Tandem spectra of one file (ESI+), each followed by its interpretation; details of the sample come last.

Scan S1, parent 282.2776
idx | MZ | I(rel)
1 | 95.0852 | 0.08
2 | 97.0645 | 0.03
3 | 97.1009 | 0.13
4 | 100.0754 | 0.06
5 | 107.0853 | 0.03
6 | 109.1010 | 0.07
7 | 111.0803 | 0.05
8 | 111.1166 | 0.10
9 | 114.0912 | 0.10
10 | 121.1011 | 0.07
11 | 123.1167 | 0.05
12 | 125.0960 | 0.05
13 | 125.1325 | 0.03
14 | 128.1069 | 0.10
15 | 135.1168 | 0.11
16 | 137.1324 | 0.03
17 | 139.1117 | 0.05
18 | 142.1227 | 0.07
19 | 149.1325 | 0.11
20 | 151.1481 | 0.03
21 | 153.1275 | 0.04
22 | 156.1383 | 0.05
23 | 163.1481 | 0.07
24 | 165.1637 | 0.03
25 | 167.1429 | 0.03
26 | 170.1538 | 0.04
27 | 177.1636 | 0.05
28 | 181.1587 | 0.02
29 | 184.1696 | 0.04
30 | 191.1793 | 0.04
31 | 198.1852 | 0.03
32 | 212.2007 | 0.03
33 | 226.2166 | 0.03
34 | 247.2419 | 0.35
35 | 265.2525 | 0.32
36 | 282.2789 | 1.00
A weak lead: FA 18:1 amide, C18H35NO, [M+H]+. RT = 69.8 min.
Peak assignments: m/z 282.2789 C18H36NO+ precursor; m/z 265.2525 C18H33O+; m/z 247.2419 C18H31+; m/z 226.2166 C14H28NO+; m/z 212.2007 C13H26NO+; m/z 198.1852 C12H24NO+; m/z 184.1696 C11H22NO+; m/z 181.1587 C12H21O+; m/z 170.1538 C10H20NO+; m/z 167.1429 C11H19O+; m/z 165.1637 C12H21+; m/z 156.1383 C9H18NO+; m/z 153.1275 C10H17O+; m/z 151.1481 C11H19+; m/z 149.1325 C11H17+; m/z 142.1227 C8H16NO+; m/z 139.1117 C9H15O+; m/z 137.1324 C10H17+; m/z 135.1168 C10H15+; m/z 128.1069 C7H14NO+; m/z 125.1325 C9H17+; m/z 125.0960 C8H13O+; m/z 123.1167 C9H15+; m/z 121.1011 C9H13+; m/z 114.0912 C6H12NO+; m/z 111.1166 C8H15+; m/z 111.0803 C7H11O+; m/z 109.1010 C8H13+; m/z 107.0853 C8H11+; m/z 100.0754 C5H10NO+; m/z 97.1009 C7H13+; m/z 97.0645 C6H9O+; m/z 95.0852 C7H11+

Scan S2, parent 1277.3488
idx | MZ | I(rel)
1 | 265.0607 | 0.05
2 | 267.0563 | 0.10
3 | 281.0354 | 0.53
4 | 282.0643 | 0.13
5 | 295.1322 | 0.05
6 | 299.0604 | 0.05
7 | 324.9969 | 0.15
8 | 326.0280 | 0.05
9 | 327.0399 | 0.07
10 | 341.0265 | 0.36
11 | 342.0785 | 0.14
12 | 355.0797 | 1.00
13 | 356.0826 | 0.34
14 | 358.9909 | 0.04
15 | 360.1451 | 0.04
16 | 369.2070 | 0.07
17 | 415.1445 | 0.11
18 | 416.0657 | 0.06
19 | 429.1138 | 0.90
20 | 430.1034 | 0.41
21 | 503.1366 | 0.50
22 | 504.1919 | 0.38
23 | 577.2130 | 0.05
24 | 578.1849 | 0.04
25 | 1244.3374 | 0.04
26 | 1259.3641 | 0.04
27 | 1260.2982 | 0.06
Likely siloxane background ion. This scan alone may not settle the call. RT = 70.0 min

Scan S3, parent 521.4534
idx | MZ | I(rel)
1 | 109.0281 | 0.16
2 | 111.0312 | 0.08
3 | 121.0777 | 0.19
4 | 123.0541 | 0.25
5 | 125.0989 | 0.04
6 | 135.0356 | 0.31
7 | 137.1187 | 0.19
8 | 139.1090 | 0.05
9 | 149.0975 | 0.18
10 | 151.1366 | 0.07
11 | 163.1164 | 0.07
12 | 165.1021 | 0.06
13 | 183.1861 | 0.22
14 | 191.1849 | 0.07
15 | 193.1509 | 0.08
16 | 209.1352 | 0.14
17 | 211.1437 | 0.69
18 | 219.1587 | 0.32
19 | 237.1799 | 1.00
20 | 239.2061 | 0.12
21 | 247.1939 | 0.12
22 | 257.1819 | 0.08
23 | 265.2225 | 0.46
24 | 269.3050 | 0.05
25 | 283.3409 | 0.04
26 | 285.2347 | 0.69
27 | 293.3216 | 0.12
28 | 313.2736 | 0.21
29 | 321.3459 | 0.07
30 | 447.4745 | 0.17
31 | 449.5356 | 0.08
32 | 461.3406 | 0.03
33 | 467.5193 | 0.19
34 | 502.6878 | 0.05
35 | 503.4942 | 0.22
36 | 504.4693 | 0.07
Composition C33H61O4+; not identified further. This scan alone may not settle the call. Much of the strong signal is not assigned to this ion. RT = 69.7 min

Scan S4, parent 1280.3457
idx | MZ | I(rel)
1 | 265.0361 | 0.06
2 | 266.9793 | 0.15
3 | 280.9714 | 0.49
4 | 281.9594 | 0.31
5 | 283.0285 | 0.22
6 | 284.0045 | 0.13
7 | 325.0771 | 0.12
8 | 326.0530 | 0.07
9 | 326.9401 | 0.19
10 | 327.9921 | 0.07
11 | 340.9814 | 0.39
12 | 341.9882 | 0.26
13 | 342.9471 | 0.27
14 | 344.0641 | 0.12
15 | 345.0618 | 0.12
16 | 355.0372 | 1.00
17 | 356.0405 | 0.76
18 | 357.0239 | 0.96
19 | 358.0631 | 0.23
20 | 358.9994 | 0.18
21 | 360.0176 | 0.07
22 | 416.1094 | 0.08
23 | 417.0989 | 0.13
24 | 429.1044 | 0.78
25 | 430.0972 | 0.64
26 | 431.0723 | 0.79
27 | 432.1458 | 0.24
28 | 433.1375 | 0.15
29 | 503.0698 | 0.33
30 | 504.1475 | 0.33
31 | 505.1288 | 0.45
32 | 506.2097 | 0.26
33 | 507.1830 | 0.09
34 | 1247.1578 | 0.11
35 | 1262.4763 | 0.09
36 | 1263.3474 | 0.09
Likely siloxane background ion. This scan alone may not settle the call. RT = 70.0 min

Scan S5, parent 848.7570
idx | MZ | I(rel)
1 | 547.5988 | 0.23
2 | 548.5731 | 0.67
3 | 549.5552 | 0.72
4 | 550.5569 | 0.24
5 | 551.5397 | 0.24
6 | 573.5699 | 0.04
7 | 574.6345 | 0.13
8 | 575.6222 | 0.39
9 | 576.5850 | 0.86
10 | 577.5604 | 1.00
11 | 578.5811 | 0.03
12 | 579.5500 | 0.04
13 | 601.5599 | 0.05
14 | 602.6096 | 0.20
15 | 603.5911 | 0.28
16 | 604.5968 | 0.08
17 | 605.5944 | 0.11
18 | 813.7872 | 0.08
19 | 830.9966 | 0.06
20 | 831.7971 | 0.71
Composition C53H100NO6+; not identified further. The selected precursor is its M+2 isotope peak. RT = 69.8 min

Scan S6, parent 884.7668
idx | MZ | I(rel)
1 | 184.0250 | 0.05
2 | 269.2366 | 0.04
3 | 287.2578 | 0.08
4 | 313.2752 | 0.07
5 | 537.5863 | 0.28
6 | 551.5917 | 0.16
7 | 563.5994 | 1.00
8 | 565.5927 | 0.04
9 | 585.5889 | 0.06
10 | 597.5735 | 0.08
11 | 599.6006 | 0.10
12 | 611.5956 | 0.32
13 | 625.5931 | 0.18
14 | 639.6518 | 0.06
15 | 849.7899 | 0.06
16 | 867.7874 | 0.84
Composition C56H102NO6+; not identified further. This scan alone may not settle the call. RT = 70.1 min.
Peak assignments: m/z 625.5931 C43H77O2+; m/z 611.5956 C39H79O4+; m/z 599.6006 C41H77NO+•; m/z 565.5927 C38H77O2+; m/z 287.2578 C17H35O3+

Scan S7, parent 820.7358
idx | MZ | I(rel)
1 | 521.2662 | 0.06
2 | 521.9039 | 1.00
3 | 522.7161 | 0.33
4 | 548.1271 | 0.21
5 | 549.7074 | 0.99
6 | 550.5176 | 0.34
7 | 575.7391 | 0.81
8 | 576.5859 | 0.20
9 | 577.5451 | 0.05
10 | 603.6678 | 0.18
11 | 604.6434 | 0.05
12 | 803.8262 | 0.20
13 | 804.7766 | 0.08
Tentative composition C51H98NO6+. RT = 69.6 min

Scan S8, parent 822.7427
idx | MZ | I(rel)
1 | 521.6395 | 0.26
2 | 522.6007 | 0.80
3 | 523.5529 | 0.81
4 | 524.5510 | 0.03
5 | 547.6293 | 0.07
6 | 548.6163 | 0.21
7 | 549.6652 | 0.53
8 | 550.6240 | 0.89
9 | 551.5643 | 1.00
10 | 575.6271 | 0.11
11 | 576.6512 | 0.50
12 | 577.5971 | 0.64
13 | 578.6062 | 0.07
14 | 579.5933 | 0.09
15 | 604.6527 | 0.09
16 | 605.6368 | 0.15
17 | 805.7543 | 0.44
Tentative composition C51H98NO6+. The selected precursor is its M+2 isotope peak. RT = 69.6 min

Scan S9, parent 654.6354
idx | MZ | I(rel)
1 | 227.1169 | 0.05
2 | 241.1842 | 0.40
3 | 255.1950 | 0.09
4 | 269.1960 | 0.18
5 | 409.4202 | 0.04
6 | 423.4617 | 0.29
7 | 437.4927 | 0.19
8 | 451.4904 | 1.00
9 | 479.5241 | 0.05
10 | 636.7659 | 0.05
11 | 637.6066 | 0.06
Tentative composition C41H84NO4+. This scan alone may not settle the call. RT = 69.7 min

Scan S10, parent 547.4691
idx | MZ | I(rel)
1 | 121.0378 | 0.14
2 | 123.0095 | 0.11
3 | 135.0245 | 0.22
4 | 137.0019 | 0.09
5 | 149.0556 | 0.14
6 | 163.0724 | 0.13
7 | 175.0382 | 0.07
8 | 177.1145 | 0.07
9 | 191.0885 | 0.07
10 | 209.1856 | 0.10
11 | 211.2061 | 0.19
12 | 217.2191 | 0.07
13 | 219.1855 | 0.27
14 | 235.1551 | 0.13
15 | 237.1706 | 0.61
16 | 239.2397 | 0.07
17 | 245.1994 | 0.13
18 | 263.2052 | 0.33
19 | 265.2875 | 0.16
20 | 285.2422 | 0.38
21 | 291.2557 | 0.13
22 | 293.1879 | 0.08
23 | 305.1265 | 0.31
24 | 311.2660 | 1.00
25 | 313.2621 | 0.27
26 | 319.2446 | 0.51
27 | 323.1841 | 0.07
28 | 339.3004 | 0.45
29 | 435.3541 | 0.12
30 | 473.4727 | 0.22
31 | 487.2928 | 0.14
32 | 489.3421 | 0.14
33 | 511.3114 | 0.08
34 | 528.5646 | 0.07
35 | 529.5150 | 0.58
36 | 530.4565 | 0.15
Composition C35H63O4+; not identified further. This scan alone may not settle the call. Much of the strong signal is not assigned to this ion. RT = 69.9 min

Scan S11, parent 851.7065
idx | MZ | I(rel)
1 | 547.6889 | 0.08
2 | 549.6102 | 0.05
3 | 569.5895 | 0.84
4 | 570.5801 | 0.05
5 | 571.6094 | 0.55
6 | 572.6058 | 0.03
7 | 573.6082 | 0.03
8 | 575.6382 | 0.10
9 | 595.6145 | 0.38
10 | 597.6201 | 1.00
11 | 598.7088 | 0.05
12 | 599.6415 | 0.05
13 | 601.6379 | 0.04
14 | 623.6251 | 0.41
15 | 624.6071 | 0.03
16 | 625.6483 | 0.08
Tentative composition C53H96NaO6+. This scan alone may not settle the call. RT = 69.9 min

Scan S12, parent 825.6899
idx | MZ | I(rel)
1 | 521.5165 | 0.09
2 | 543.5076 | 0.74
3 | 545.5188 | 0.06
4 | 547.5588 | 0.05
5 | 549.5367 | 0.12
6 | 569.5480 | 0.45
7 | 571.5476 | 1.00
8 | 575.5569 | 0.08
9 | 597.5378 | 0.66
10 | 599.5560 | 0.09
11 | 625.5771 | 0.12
Composition C51H94NaO6+; not identified further. This scan alone may not settle the call. RT = 69.7 min

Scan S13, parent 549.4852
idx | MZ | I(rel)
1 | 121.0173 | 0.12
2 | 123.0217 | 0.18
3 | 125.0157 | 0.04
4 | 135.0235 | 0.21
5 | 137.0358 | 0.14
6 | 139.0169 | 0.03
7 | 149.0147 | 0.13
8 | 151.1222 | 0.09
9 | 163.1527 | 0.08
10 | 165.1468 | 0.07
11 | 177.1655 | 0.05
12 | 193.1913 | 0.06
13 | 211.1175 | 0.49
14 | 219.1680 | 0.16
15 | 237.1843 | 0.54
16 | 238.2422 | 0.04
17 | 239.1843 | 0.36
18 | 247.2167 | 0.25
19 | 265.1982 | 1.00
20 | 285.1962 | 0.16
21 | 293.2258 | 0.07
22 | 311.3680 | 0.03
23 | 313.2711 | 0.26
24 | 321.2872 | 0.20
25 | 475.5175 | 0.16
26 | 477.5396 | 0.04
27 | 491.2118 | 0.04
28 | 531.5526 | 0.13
Tentative composition C35H65O4+. RT = 69.6 min

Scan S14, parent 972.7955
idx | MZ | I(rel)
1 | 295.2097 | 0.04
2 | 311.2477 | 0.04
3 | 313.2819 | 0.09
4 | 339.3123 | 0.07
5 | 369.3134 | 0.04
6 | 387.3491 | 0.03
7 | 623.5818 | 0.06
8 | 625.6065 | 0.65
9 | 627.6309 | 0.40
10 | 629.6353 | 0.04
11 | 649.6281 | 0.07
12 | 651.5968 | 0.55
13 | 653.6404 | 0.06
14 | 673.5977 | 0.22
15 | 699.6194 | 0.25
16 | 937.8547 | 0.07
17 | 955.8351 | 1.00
Tentative composition C63H106NO6+. This scan alone may not settle the call. RT = 69.7 min

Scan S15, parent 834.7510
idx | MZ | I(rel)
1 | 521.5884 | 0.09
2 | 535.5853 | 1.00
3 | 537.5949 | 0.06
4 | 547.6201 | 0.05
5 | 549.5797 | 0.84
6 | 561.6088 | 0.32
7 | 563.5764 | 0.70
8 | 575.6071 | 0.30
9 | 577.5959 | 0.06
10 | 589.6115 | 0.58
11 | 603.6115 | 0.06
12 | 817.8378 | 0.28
Tentative composition C52H100NO6+. RT = 70.0 min

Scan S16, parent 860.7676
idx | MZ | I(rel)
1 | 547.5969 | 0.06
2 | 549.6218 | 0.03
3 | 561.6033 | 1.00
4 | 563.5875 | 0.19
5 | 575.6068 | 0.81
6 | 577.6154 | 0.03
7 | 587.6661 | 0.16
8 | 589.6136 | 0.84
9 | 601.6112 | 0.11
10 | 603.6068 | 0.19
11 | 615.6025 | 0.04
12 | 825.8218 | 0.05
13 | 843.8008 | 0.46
Tentative composition C54H102NO6+. This scan alone may not settle the call. RT = 70.2 min

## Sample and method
Source: Homo sapiens
Mass spectrometer: LTQ Orbitrap Velos
Time: 3 hours
Treatment: mock infection
Material: Calu-3 2B4 cells
Method: lipidomics, positive mode
Study: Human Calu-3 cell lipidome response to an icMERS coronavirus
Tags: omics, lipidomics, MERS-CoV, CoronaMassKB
